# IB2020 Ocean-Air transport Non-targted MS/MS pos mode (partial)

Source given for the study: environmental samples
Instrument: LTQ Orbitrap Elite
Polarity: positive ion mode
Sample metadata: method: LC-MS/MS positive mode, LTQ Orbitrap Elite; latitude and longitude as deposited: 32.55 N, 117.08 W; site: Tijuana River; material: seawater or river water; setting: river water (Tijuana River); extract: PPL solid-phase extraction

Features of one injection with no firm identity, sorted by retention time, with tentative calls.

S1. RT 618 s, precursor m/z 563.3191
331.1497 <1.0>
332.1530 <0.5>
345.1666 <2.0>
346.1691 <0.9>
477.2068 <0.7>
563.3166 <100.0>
Tentative composition C29H48NaO9+. Another ion of the same compound would help confirm this.

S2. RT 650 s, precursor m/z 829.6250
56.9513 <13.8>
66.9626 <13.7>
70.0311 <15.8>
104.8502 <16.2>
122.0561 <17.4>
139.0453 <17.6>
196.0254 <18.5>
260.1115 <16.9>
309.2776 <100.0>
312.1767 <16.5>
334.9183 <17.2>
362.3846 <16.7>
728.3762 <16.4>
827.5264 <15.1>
Tentative composition C43H89O14+. Another ion of the same compound would help confirm this.

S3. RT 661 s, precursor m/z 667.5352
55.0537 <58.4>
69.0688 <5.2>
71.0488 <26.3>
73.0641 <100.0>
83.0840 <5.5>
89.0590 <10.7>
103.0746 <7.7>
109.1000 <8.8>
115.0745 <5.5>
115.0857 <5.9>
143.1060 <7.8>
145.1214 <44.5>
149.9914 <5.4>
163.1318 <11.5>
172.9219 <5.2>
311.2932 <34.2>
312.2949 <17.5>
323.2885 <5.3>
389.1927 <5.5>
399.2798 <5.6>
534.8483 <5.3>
Tentative composition C36H75O10+.
Candidates for C36H74O10 [M+H]+, with the chance of each: OCCCCOCCCCOCCCCOCCCCOCCCCOCCCCOCCCCOCCCCOCCCCO (0.35); none of these (0.65)

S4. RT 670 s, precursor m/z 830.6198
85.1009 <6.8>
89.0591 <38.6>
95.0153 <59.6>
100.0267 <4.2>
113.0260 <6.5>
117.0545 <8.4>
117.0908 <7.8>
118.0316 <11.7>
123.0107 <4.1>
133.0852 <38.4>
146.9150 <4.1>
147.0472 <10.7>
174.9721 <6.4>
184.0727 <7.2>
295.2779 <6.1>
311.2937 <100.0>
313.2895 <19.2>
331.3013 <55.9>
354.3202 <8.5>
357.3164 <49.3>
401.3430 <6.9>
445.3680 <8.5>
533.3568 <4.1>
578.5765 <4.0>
Composition C42H88NO14+; not identified further. This scan alone may not settle the call.

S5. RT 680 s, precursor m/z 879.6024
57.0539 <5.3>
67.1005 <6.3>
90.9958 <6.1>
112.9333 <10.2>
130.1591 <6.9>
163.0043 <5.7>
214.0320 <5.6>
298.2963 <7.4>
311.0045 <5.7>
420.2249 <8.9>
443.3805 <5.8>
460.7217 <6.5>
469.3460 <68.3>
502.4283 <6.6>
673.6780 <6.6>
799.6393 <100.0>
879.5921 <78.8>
Tentative composition C44H88NaO15+. Another ion of the same compound would help confirm this.

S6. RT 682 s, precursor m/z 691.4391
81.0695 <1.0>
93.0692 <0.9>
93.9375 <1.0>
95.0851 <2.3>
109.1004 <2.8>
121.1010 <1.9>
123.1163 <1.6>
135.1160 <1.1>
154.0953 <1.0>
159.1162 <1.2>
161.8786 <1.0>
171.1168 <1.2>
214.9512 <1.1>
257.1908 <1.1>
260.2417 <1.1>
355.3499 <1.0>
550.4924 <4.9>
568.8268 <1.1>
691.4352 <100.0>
Low-mass fragments fit 121.1010 C9H13+, 109.1004 C8H13+, 95.0851 C7H11+.

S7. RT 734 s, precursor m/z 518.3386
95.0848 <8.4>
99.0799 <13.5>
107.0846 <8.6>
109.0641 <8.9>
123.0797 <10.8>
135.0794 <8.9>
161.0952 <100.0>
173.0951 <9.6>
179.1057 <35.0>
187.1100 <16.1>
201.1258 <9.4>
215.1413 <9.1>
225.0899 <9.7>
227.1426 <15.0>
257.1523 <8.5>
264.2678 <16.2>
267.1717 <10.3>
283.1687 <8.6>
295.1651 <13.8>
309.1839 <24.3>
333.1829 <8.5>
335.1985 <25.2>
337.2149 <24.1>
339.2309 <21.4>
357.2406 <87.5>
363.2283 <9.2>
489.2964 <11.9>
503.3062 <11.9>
Low-mass fragments fit 135.0794 C9H11O+, 123.0797 C8H11O+, 99.0799 C6H11O+.

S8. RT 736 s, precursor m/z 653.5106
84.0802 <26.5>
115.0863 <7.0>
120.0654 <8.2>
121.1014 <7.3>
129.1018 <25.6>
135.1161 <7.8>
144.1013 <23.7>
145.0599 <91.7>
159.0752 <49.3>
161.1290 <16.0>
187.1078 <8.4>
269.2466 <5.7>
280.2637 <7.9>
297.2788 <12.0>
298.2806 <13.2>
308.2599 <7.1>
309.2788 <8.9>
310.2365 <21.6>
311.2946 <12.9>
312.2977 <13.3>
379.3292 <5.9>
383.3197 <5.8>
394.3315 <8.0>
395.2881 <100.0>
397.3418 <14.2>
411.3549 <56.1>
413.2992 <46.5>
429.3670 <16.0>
Tentatively CC(C)CCCCCCCC=CCCC(=O)OC(CCCCCCCCCCCC(C)C)CC(=O)NCC(=O)NC(CO)C(=O)O or a related isomer (C37H68N2O7, [M+H]+). Another ion of the same compound would help confirm this.

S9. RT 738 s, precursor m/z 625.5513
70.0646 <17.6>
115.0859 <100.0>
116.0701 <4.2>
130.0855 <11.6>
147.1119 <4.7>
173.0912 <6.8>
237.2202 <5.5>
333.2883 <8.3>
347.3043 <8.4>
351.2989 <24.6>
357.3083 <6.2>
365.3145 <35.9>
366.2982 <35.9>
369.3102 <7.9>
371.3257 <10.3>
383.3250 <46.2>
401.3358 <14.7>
Likely formula C37H72N2O5 ([M+H]+, ion C37H73N2O5+). Likely class: Carboxylic acids and derivatives.
Candidates for C37H72N2O5 [M+H]+, with the chance of each: Ornithine-containing lipid, CC(C)CCCCCCCCCCCC(=O)OC(CCCCCCCCCCCC(C)C)CC(=O)NC(CCCN)C(=O)O (0.14); CCCCCCCCCCCCCCCC(=O)OC(CCCCCCCC)CCCCCCC(=O)NC(CCCN)C(=O)O (0.04); none of these (0.82)

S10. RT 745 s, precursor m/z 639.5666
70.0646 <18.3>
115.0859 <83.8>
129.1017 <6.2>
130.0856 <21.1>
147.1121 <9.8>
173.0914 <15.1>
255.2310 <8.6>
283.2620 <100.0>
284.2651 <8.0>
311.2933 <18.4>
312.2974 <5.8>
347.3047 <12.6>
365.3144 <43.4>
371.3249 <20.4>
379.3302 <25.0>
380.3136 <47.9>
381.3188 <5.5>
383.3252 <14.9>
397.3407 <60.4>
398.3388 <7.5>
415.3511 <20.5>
Tentatively 5-amino-2-(7-icosanoyloxytridecanoylamino)pentanoic acid, CCCCCCCCCCCCCCCCCCCC(=O)OC(CCCCCC)CCCCCC(=O)NC(CCCN)C(=O)O or a related isomer (C38H74N2O5, [M+H]+). Likely class: Carboxylic acids and derivatives.

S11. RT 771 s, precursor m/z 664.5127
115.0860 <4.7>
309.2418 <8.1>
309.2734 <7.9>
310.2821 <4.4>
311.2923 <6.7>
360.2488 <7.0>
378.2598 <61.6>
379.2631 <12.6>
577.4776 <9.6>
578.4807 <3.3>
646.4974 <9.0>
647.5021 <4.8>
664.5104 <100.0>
Likely formula C37H71NO7 ([M+Na]+, ion C37H71NNaO7+).

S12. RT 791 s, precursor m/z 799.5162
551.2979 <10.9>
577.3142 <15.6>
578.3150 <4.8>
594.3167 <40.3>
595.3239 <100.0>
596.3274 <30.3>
Tentative composition C51H67N4O4+. Likely class: Tetrapyrroles and derivatives.
Candidates for C51H66N4O4 [M+H]+, with the chance of each: CCCC1=C(C)C2=NC1=CC1=C(CC)C3=C(O)CC(=C4NC(=C(C)C5=NC(=C2)C(C(C)O)=C5C)C(C)C4CCC(=O)OCC=C(C)CCC=C(C)CCC=C(C)C)C3=N1 (0.33); CCC1=C2C=C3N=C(C=C4N=C(C=C5NC(=C6CC(O)=C1C6=N2)C(CCC(=O)OCC=C(C)CCC=C(C)CCC=C(C)C)C5C)C(C)=C4C(C)O)C(C)=C3CC(C)C (0.17); CC(C)=CCCC(C)=CCCC(C)=CCOC(=O)CCC1C2=C3CC(O)=C4C3=NC(=C4C)C=C3N=C(C=C4N=C(C(C)=C4C(C)O)C(C)=C(N2)C1C)C(C)=C3CC(C)C (0.10); none of these (0.40)

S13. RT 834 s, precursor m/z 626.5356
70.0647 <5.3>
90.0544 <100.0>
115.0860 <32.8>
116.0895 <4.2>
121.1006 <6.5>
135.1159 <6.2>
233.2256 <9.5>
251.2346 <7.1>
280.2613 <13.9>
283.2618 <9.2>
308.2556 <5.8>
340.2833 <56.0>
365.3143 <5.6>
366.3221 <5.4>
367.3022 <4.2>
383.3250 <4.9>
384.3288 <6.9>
Likely formula C37H71NO6 ([M+H]+, ion C37H72NO6+).
Candidates for C37H71NO6 [M+H]+, with the chance of each: COC(=O)CNC(=O)CC(CCCCCCCCCCCC(C)C)OC(=O)CC(O)CCCCCCCCCCCC(C)C (in silico) (0.22); none of these (0.78)

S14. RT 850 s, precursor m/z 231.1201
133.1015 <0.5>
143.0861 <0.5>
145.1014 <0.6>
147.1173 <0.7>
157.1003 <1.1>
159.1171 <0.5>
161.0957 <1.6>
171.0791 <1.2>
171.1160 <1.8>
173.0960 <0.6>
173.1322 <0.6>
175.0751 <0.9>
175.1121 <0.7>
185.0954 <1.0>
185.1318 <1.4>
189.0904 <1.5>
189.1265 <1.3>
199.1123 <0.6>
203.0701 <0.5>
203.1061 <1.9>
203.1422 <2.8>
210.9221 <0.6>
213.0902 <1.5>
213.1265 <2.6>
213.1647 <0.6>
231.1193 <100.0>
Composition C9H20NaO5+; not identified further. Another ion of the same compound would help confirm this.
